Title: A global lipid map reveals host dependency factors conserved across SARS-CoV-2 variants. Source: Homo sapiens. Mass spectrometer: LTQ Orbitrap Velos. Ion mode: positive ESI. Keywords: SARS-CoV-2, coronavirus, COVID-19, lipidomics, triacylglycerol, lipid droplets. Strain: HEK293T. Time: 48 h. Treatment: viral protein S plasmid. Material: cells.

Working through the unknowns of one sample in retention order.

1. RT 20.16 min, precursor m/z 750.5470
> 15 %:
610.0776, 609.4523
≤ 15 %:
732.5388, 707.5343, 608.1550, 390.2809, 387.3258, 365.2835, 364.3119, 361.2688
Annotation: Composition C43H77NO7P+; not identified further. A better scan would help confirm this. Some main peaks are unassigned, so the spectrum may be mixed.

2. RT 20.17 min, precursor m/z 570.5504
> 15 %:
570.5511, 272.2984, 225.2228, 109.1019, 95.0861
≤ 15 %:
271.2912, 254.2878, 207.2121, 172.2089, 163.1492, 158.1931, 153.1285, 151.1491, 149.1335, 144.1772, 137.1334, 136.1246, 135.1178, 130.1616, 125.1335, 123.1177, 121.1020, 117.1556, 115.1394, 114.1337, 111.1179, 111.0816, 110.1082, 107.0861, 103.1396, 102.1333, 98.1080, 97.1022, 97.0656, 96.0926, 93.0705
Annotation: Fragments with one fitting formula: 163.1492 C12H19+, 153.1285 C10H17O+, 151.1491 C11H19+, 149.1335 C11H17+, 137.1334 C10H17+, 135.1178 C10H15+, 125.1335 C9H17+, 123.1177 C9H15+, 121.1020 C9H13+, 111.1179 C8H15+, 109.1019 C8H13+, 107.0861 C8H11+, 97.1022 C7H13+, 95.0861 C7H11+, 93.0705 C7H9+.

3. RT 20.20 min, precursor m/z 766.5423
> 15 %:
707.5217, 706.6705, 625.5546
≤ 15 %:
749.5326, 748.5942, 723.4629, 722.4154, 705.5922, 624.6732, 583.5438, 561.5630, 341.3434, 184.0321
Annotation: Best ion formula, uncertain: C43H77NO8P+. A better scan would help confirm this.

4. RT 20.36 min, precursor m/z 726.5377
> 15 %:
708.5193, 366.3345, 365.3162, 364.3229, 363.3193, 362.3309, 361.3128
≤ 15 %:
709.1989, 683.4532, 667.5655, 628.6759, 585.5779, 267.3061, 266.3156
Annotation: Best ion formula, uncertain: C41H75NO7P+. What was isolated is the M+2 isotope of that ion.

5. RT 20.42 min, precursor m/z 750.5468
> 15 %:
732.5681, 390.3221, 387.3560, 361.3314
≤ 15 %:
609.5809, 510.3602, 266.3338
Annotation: Best ion formula, uncertain: C43H77NO7P+. A better scan would help confirm this.

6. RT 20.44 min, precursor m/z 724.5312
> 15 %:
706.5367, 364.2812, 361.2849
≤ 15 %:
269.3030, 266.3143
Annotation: Best ion formula, uncertain: C41H75NO7P+. A better scan would help confirm this.

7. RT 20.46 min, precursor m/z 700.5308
> 15 %:
311.2601 [C19H35O3+]
≤ 15 %:
390.2790 [C20H41NO4P+], 339.2913 [C21H39O3+], 311.2328, 311.2061, 311.1971, 310.3110, 292.3019 [C20H38N+], 237.2231, 219.2122, 149.1333, 137.1335, 135.1176, 123.1176, 121.1018, 111.1175, 109.1020, 107.0862, 97.1017, 95.0861 [C7H11+]
Annotation: Probably PE O-34:3, C39H74NO7P, as [M+H]+.

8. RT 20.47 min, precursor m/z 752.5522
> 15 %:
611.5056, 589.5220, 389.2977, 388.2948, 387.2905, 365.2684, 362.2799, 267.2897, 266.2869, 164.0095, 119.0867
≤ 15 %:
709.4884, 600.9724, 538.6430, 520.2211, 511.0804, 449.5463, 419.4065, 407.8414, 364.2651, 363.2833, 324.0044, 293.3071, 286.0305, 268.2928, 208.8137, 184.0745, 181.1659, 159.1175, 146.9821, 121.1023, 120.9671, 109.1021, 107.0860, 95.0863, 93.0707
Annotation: Fragments with one fitting formula: 159.1175 C12H15+, 121.1023 C9H13+, 119.0867 C9H11+, 109.1021 C8H13+, 107.0860 C8H11+, 95.0863 C7H11+, 93.0707 C7H9+.

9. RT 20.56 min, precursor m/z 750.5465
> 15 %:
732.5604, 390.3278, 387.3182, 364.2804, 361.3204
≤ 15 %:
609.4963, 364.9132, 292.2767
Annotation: Best ion formula, uncertain: C43H77NO7P+.

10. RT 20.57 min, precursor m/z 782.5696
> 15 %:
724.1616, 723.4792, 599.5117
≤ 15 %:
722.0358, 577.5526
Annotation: Composition C42H82NNaO8P+; not identified further. A better scan would help confirm this.

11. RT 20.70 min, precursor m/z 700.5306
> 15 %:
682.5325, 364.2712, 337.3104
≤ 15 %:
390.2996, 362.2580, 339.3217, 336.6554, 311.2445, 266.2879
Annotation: Composition C39H75NO7P+; not identified further. A better scan would help confirm this.

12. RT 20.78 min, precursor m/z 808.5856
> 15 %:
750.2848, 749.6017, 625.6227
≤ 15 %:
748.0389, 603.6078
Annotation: Composition C44H84NNaO8P+; not identified further. A better scan would help confirm this. Some main peaks are unassigned, so the spectrum may be mixed.

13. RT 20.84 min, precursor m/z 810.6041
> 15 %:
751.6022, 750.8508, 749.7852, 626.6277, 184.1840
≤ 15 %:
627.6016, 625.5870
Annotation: Composition C46H85NO8P+; not identified further. A better scan would help confirm this. Some main peaks are unassigned, so the spectrum may be mixed.

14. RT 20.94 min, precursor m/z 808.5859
> 15 %:
749.5145 [C41H75NaO8P+ (loss of C3H9N)], 625.5212, 603.5392 [C39H71O4+], 146.9829 [C2H5NaO4P+]
≤ 15 %:
808.5884 [precursor], 526.3292, 504.3481, 467.2566 [C23H41NaO6P+], 265.2543 [C18H33O+], 247.2438, 184.0746, 135.1177, 121.1023, 109.1017, 97.1018, 95.0861
Annotation: C44H84NNaO8P+; most likely C44H84NO8P as [M+Na]+. No structure assigned. Likely class: Glycerophospholipids.

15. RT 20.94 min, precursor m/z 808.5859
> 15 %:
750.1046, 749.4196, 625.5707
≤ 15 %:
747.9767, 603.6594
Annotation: Best ion formula, uncertain: C44H84NNaO8P+. A better scan would help confirm this. Some main peaks are unassigned, so the spectrum may be mixed.

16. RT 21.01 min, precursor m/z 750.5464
> 15 %:
185.0780, 184.0744 [C5H15NO4P+]
≤ 15 %:
626.5260, 392.2951 [C20H43NO4P+], 359.2600 [C23H35O3+], 294.3170, 201.1653, 186.0791, 146.9829, 133.1018, 131.0867, 129.0552, 125.0002, 121.1023, 119.0864, 117.0708, 95.0861, 93.0702, 91.0548
Annotation: Best ion formula, uncertain: C43H77NO7P+. Likely class: Glycerophospholipids.
